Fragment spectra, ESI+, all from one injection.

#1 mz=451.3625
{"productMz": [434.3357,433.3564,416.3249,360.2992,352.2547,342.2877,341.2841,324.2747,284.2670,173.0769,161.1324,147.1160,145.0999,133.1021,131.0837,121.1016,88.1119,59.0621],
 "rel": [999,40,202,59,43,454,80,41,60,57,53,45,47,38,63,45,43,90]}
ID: Ion formula probably C27H48NO4+. The selected precursor is its M+1 isotope peak. Observed at 3.0 min.

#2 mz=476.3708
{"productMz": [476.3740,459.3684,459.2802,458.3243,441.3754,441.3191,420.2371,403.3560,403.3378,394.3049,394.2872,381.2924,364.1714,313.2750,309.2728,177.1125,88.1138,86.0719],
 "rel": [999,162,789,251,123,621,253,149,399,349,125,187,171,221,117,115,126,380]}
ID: No formula scored well. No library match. Observed at 3.4 min.

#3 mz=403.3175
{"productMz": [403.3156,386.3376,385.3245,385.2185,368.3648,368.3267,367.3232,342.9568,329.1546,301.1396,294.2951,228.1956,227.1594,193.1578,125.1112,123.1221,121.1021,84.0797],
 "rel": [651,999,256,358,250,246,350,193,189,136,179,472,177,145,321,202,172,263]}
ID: No formula scored well. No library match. Observed at 3.6 min.

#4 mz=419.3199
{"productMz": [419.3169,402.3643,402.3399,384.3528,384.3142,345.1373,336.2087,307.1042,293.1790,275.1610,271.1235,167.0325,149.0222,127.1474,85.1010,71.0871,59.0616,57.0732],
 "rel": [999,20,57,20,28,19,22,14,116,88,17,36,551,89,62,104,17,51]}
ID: Small ions: 127.1474 C9H19+, 85.1010 C6H13+. No formula scored well. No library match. Observed at 4.4 min.

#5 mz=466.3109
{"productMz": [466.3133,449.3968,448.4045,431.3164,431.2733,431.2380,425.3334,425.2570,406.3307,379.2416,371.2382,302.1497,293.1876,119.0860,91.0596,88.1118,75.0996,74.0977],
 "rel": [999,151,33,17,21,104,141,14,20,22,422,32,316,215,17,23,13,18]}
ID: Small ions: 119.0860 C9H11+, 88.1118 C5H14N+. No formula scored well. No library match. Observed at 4.5 min.

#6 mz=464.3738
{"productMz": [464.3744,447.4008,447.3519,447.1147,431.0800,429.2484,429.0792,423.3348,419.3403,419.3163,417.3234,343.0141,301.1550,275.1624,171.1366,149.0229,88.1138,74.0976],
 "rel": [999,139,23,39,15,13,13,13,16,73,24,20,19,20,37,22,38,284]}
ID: Ion formula probably C28H50NO4+. Observed at 4.8 min.

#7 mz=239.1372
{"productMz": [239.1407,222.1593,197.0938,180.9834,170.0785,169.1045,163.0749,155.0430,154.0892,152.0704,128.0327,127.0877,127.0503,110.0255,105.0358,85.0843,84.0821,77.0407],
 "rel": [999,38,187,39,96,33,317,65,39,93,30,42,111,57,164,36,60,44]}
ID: Small ions: 152.0704 C8H10NO2+, 127.0503 C5H7N2O2+. No formula scored well. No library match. Observed at 4.8 min.

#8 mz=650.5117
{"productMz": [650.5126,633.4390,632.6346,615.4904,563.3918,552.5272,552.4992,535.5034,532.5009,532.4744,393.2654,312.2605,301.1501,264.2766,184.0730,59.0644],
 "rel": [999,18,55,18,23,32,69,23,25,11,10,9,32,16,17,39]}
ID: Likely the lipid PC O-27:0 (C35H72NO7P, [M+H]+). Observed at 5.3 min.

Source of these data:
Source: Mus musculus
This injection: genotype: RAGE knockout; material: macrophages; treatment: adipocyte conditioned medium, palmitate + oleate; method: QTOF positive mode
Title: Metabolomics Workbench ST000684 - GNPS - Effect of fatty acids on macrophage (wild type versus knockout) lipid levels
